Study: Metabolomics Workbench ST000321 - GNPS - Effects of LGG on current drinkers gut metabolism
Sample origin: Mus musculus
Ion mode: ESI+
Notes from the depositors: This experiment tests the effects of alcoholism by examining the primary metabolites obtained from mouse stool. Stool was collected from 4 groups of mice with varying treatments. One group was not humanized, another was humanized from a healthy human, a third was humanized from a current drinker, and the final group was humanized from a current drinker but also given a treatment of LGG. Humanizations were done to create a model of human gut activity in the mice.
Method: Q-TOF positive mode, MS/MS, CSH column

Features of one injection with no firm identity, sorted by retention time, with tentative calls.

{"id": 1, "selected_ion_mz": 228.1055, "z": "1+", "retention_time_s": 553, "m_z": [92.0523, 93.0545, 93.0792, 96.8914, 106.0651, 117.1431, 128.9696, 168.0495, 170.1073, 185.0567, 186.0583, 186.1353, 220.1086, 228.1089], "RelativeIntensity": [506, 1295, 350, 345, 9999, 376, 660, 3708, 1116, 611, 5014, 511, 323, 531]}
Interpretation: C11H18NO2S+; most likely C11H17NO2S as [M+H]+. No structure assigned. This scan alone may not settle the call.
Peak assignments: 92.0523 C3H10NS+ (C8H8O2 lost) | 106.0651 C7H8N+ (C4H10O2S lost) | 186.0583 C8H12NO2S+ (C3H6 lost)

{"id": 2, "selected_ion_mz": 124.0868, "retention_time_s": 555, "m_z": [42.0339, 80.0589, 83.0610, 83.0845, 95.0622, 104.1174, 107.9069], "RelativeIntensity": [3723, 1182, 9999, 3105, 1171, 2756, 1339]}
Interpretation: Best ion formula, uncertain: C6H10N3+.

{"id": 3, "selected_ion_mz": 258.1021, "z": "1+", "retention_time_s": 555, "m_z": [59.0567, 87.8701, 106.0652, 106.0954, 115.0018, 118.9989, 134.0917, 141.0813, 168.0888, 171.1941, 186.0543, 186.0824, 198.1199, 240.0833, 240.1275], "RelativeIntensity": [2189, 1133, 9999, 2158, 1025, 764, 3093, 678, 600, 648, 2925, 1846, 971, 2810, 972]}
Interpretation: By mass alone: 106.0652 C7H8N+.

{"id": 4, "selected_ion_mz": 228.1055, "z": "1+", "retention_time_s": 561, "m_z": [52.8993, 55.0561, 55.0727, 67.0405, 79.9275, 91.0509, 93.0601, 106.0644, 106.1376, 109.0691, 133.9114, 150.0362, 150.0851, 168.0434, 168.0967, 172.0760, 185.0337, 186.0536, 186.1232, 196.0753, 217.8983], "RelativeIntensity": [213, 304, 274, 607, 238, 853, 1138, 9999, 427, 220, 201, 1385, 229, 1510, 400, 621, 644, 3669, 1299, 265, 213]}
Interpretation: Best ion formula, uncertain: C11H18NO2S+. This spectrum alone may not be enough to confirm it.
Peak assignments: 106.0644 C7H8N+ (C4H10O2S lost) | 150.0362 C8H8NS+ (C3H10O2 lost)

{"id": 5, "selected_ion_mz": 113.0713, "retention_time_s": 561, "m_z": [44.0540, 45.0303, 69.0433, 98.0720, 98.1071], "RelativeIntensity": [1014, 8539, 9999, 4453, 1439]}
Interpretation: Best ion formula, uncertain: C5H9N2O+. This scan alone may not settle the call. Some main peaks are unassigned, so the spectrum may be mixed.

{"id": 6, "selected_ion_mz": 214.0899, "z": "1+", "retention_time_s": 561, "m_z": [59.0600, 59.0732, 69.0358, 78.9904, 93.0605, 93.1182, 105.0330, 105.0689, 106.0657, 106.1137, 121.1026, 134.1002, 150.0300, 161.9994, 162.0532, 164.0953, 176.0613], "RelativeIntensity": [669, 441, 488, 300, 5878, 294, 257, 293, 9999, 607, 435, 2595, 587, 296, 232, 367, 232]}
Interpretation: Ion formula C10H16NO2S+; adduct and structure open. This scan alone may not settle the call.

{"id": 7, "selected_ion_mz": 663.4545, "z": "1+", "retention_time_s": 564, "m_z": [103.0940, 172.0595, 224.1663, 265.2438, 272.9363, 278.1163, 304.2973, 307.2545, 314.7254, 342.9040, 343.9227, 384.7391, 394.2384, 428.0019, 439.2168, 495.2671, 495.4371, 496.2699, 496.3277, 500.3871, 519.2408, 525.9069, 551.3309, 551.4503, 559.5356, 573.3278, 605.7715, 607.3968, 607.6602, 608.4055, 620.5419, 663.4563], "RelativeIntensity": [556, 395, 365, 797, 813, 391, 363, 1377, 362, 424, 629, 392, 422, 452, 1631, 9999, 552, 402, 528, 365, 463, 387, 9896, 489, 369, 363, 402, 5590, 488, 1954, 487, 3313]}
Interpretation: Ion formula C42H64O4P+; adduct and structure open. This scan alone may not settle the call.

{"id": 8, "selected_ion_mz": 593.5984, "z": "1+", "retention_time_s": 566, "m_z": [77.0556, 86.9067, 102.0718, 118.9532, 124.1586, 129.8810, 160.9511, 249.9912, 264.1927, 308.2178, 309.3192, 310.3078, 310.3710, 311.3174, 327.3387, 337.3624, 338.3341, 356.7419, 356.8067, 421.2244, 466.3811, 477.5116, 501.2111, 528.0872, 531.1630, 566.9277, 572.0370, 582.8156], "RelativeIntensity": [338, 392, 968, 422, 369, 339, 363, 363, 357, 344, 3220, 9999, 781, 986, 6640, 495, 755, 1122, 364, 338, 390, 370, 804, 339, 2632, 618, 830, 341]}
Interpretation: Best ion formula, uncertain: C38H77N2O2+. This scan alone may not settle the call.

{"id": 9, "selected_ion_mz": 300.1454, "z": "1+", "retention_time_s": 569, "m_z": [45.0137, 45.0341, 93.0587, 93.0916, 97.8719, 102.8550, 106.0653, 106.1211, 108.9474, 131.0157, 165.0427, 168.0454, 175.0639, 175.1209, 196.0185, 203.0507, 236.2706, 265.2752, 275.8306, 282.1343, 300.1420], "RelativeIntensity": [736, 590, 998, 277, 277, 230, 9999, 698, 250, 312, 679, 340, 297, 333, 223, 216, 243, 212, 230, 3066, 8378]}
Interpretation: Precursor loses H2O to 282.1343. By mass alone: 106.0653 C7H8N+.

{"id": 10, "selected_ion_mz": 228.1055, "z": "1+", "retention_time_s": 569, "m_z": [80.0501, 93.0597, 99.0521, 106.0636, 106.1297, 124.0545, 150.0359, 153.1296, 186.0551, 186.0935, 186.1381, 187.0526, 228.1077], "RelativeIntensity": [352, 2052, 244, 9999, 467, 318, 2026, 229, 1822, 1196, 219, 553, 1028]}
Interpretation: Best ion formula, uncertain: C11H18NO2S+. This spectrum alone may not be enough to confirm it. Some main peaks are unassigned, so the spectrum may be mixed.

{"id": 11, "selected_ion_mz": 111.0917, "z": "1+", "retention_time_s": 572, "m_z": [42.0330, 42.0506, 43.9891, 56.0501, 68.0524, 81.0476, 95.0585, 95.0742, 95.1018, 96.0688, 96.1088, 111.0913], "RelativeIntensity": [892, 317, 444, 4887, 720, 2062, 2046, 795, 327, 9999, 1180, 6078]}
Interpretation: Ion formula C6H11N2+; adduct and structure open. This scan alone may not settle the call.

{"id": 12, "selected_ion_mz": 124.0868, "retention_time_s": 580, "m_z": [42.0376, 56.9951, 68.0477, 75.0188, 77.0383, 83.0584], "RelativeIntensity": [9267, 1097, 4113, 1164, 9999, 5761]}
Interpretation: Ion formula C6H10N3+; adduct and structure open. Some main peaks are unassigned, so the spectrum may be mixed.

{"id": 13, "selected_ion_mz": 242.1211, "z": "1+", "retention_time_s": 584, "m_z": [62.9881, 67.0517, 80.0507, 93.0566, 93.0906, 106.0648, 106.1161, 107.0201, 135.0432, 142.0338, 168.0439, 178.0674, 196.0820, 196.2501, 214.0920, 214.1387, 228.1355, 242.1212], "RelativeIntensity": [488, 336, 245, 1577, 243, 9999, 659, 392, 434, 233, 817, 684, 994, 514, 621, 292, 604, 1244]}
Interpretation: Best ion formula, uncertain: C12H20NO2S+. This spectrum alone may not be enough to confirm it.
Peak assignments: 93.0566 C6H7N+• | 106.0648 C7H8N+ (C5H12O2S lost) | 135.0432 C8H7O2+ (C4H13NS lost) | 178.0674 C10H12NS+ (C2H8O2 lost) | 242.1212 C12H20NO2S+ (precursor)

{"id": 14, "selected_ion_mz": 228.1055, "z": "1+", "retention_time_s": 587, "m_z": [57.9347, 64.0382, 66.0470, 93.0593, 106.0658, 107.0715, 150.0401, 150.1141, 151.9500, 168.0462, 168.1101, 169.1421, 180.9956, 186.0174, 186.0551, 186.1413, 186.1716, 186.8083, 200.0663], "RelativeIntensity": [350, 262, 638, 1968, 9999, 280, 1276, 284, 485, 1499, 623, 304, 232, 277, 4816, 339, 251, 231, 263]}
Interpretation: Ion formula C11H18NO2S+; adduct and structure open. This scan alone may not settle the call.

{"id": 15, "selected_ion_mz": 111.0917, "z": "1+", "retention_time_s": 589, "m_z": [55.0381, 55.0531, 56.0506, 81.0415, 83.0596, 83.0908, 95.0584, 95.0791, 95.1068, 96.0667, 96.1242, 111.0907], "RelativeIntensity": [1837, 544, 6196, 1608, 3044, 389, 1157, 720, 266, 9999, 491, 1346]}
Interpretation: Best ion formula, uncertain: C6H11N2+. This spectrum alone may not be enough to confirm it. Some main peaks are unassigned, so the spectrum may be mixed.

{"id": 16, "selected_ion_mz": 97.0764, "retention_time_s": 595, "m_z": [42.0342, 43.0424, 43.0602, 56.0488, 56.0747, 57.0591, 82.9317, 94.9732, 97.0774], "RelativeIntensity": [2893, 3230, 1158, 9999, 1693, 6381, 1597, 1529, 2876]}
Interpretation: Best ion formula, uncertain: C5H9N2+.
Peak assignments: 42.0342 C2H4N+ (C3H5N lost) | 56.0488 C3H6N+ (C2H3N lost)
Structure candidates for C5H9N2 [M]+, most likely first: 0.07 1,2,4-trimethyl-1,3-diazet-1-ium, CC1=NC(C)=[N+]1C | 0.03 C[N+]1(CC#N)CC1 (in silico) | 0.90 other
